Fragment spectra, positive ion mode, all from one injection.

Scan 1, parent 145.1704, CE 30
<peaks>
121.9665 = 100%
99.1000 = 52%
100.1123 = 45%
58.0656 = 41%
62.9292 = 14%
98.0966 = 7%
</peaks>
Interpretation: Ion formula probably C8H21N2+. Some main peaks are unassigned, so the spectrum may be mixed. The spectrum may be mixed. Retention time: 7.4 min.

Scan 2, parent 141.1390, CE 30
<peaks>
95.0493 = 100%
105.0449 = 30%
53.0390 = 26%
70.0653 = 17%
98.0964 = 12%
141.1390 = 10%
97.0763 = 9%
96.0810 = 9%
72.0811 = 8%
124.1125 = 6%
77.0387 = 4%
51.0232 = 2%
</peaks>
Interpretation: C8H17N2+; most likely C8H16N2 as [M+H]+. No structure assigned. Some main peaks are unassigned, so the spectrum may be mixed. The spectrum may be mixed. Retention time: 7.4 min.

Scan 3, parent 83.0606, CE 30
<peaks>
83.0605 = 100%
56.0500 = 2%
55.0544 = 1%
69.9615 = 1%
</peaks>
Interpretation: C4H7N2+; most likely C4H6N2 as [M+H]+. No structure assigned. Retention time: 7.4 min.
Ranked candidates for C4H6N2 [M+H]+: Fomepizole, Cc1cn[nH]c1, p=0.33; 4-methylimidazole, Cc1cnc[nH]1, p=0.07; 2-Methylimidazole, Cc1ncc[nH]1, p=0.07; other, p=0.53
Peaks: 56.0500: C3H6N+ loss of HCN; 83.0605: C4H7N2+ (precursor)

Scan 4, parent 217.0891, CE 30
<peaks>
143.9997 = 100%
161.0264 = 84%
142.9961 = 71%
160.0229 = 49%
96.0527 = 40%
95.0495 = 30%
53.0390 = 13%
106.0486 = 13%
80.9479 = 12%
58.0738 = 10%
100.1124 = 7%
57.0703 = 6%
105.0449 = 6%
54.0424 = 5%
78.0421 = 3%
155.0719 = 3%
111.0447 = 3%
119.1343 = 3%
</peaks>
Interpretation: Losses from the precursor: C4H8 to 161.0264. Small ions: 95.0495 C6H7O+, 57.0703 C4H9+, 53.0390 C4H5+. No formula scored well. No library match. Retention time: 7.4 min.

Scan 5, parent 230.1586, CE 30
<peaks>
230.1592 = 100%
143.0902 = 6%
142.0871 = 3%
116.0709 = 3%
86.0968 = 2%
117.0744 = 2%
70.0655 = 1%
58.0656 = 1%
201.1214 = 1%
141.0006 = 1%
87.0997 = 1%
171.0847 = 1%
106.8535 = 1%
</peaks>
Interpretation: Composition C11H21N2O3+; not identified further. What was isolated is the M+1 isotope of that ion. Retention time: 7.4 min.

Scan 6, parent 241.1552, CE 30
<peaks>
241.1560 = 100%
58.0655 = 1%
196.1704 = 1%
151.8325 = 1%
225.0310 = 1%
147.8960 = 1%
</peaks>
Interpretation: Ion formula probably C12H21N2O3+. Retention time: 7.4 min.

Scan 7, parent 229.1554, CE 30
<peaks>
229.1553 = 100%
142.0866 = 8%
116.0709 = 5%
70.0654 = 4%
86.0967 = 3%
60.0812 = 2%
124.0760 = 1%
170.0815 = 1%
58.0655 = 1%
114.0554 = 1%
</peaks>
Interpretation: Tentatively Tmap, CC(C(=O)N1CCCC1C(=O)[O-])[N+](C)(C)C (C11H21N2O3, [M]+). Likely class: Carboxylic acids and derivatives. Retention time: 7.5 min.
Ranked candidates for C11H20N2O3 [M]+: Tmap, CC(C(=O)N1CCCC1C(=O)[O-])[N+](C)(C)C, p=0.68; other, p=0.32
Peaks: 58.0655: C3H8N+; 60.0812: C3H10N+; 70.0654: C4H8N+; 86.0967: C5H12N+; 114.0554: C5H8NO2+; 116.0709: C5H10NO2+; 124.0760: C7H10NO+; 142.0866: C7H12NO2+ loss of C4H9NO; 170.0815: C8H12NO3+ loss of C3H9N; 229.1553: C11H21N2O3+ (precursor)

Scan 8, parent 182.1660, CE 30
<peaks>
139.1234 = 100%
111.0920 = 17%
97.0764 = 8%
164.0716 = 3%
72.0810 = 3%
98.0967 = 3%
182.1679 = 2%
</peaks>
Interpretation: C10H20N3+; most likely C10H19N3 as [M+H]+. No structure assigned. Retention time: 7.5 min.
Peaks: 97.0764: C5H9N2+ loss of C5H11N; 111.0920: C6H11N2+ loss of C4H9N; 139.1234: C8H15N2+ loss of C2H5N

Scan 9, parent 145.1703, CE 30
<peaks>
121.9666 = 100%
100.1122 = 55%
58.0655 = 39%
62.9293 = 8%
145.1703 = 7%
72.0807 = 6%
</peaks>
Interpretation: Ion formula probably C8H21N2+. Some main peaks are unassigned, so the spectrum may be mixed. Retention time: 7.5 min.

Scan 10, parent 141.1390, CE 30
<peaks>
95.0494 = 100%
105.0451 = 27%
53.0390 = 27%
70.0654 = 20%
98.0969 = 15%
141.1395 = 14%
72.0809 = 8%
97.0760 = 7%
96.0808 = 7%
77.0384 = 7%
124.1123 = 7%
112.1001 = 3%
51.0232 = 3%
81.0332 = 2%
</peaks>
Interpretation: C8H17N2+; most likely C8H16N2 as [M+H]+. No structure assigned. Some main peaks are unassigned, so the spectrum may be mixed. The spectrum may be mixed. Retention time: 7.5 min.

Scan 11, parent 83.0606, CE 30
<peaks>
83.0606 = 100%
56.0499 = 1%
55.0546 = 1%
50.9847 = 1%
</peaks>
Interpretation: C4H7N2+; most likely C4H6N2 as [M+H]+. No structure assigned. Retention time: 7.5 min.

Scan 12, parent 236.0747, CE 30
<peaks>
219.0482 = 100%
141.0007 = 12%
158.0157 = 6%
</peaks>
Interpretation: Ion formula probably C12H14NO2S+. Retention time: 7.5 min.
Peaks: 141.0007: C6H5O2S+ loss of C6H9N; 219.0482: C12H11O2S+ loss of NH3

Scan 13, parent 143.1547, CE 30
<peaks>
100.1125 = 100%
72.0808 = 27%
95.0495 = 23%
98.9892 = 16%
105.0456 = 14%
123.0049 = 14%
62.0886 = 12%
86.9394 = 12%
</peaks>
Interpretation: Composition C8H19N2+; not identified further. This scan alone may not settle the call. Retention time: 7.5 min.
Peaks: 72.0808: C4H10N+ loss of C4H9N; 100.1125: C6H14N+ loss of C2H5N

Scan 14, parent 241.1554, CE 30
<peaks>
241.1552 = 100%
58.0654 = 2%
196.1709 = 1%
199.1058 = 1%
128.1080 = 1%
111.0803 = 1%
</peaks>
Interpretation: Ion formula probably C12H21N2O3+. Retention time: 7.5 min.
Peaks: 58.0654: C3H8N+; 111.0803: C7H11O+; 128.1080: C7H14NO+; 241.1552: C12H21N2O3+ (precursor)

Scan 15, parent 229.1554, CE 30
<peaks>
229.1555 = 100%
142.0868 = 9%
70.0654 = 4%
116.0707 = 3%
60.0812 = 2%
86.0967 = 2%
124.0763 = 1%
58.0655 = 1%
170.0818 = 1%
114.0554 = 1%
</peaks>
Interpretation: Tentatively Tmap, CC(C(=O)N1CCCC1C(=O)[O-])[N+](C)(C)C (C11H21N2O3, [M]+). Likely class: Carboxylic acids and derivatives. Retention time: 7.5 min.
Ranked candidates for C11H20N2O3 [M]+: Tmap, CC(C(=O)N1CCCC1C(=O)[O-])[N+](C)(C)C, p=0.70; other, p=0.30
Peaks: 58.0655: C3H8N+; 60.0812: C3H10N+; 70.0654: C4H8N+; 86.0967: C5H12N+; 114.0554: C5H8NO2+; 116.0707: C5H10NO2+; 124.0763: C7H10NO+; 142.0868: C7H12NO2+ loss of C4H9NO; 170.0818: C8H12NO3+ loss of C3H9N; 229.1555: C11H21N2O3+ (precursor)

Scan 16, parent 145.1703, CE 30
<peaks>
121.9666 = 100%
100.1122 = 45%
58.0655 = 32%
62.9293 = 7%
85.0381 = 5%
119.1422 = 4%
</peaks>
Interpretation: C8H21N2+; most likely C8H20N2 as [M+H]+. No structure assigned. Some main peaks are unassigned, so the spectrum may be mixed. Retention time: 7.5 min.

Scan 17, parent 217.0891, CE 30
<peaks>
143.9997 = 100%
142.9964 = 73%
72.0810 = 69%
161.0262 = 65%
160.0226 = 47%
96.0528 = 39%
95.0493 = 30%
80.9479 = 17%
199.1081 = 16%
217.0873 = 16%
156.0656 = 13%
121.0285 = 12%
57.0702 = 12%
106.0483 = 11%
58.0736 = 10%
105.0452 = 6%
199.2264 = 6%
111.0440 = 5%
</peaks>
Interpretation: Losses from the precursor: C4H8 to 161.0262. Small ions: 111.0440 C6H7O2+, 95.0493 C6H7O+, 57.0702 C4H9+. No formula scored well. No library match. Retention time: 7.5 min.

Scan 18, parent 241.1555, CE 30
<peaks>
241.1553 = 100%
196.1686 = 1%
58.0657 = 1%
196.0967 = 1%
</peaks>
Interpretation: C12H21N2O3+; most likely C12H20N2O3 as [M+H]+. No structure assigned. This scan alone may not settle the call. Retention time: 7.6 min.
Peaks: 58.0657: C3H8N+; 196.0967: C10H14NO3+ loss of C2H7N; 241.1553: C12H21N2O3+ (precursor)

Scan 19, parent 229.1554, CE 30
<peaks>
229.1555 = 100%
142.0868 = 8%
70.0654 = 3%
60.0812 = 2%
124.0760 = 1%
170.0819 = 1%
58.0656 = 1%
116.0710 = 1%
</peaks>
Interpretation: [M]+ of C11H21N2O3, probably Tmap, CC(C(=O)N1CCCC1C(=O)[O-])[N+](C)(C)C. Retention time: 7.6 min.
Ranked candidates for C11H20N2O3 [M]+: Tmap, CC(C(=O)N1CCCC1C(=O)[O-])[N+](C)(C)C, p=0.71; other, p=0.29
Peaks: 58.0656: C3H8N+; 60.0812: C3H10N+ protonated trimethylamine; 70.0654: C4H8N+ pyrrolinium (proline/pyrrolidine immonium); 116.0710: C5H10NO2+; 124.0760: C7H10NO+; 142.0868: C7H12NO2+ loss of C4H9NO; 170.0819: C8H12NO3+ loss of C3H9N; 229.1555: C11H21N2O3+ (precursor)

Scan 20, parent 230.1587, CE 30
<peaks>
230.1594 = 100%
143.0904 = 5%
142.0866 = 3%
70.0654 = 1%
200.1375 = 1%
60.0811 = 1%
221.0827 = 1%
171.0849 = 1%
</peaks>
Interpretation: Composition C11H21N2O3+; not identified further. What was isolated is the M+1 isotope of that ion. Retention time: 7.6 min.

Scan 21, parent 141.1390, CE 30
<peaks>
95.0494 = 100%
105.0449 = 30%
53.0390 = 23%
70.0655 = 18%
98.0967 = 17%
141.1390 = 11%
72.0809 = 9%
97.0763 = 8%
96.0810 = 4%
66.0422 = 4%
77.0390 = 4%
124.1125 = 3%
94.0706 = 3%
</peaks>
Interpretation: C8H17N2+; most likely C8H16N2 as [M+H]+. No structure assigned. Some main peaks are unassigned, so the spectrum may be mixed. The spectrum may be mixed. Retention time: 7.6 min.

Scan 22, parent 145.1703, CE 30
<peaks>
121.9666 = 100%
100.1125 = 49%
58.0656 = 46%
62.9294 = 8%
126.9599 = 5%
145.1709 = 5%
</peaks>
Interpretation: Ion formula probably C8H21N2+. Some main peaks are unassigned, so the spectrum may be mixed. Retention time: 7.6 min.

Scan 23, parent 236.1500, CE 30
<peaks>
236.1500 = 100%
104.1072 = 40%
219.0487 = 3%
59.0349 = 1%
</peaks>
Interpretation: Ion formula probably C10H22NO5+. Retention time: 7.6 min.
Ranked candidates for C10H22NO5 [M]+: C[N+](C)(C)CCOC1OC(CO)C(O)C1O (in silico), p=0.09; C[N+](C)(C)CCOC1OCC(O)C(O)C1O (in silico), p=0.06; other, p=0.85
Peaks: 104.1072: C5H14NO+; 236.1500: C10H22NO5+ (precursor)

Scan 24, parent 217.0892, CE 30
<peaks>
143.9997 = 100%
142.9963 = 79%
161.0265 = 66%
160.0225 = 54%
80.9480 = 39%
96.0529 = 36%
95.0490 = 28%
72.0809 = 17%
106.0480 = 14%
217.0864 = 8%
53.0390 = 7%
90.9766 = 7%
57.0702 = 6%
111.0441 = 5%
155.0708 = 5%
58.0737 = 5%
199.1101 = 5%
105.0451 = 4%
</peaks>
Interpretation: Losses from the precursor: C4H8 to 161.0265. Small ions: 155.0708 C8H11O3+, 111.0441 C6H7O2+, 95.0490 C6H7O+, 57.0702 C4H9+, 53.0390 C4H5+. No formula scored well. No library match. Retention time: 7.6 min.

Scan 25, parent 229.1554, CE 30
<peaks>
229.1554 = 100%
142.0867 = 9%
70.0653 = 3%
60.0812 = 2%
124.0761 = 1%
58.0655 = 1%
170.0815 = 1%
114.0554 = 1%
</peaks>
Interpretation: [M]+ of C11H21N2O3, probably Tmap, CC(C(=O)N1CCCC1C(=O)[O-])[N+](C)(C)C. Likely class: Carboxylic acids and derivatives. Retention time: 7.6 min.
Ranked candidates for C11H20N2O3 [M]+: Tmap, CC(C(=O)N1CCCC1C(=O)[O-])[N+](C)(C)C, p=0.71; other, p=0.29
Peaks: 58.0655: C3H8N+; 60.0812: C3H10N+ protonated trimethylamine; 70.0653: C4H8N+ pyrrolinium (proline/pyrrolidine immonium); 114.0554: C5H8NO2+; 124.0761: C7H10NO+; 142.0867: C7H12NO2+ loss of C4H9NO; 170.0815: C8H12NO3+ loss of C3H9N; 229.1554: C11H21N2O3+ (precursor)

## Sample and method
Organism: Homo sapiens
MS platform: Thermo Q Exactive Plus Orbitrap
Study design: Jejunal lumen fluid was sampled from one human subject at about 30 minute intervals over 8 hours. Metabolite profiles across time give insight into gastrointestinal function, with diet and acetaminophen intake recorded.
Time: time point 14
Method: HILIC, positive mode
Material: jejunum lumen supernatant
Run details: factor: Time point 14
Project: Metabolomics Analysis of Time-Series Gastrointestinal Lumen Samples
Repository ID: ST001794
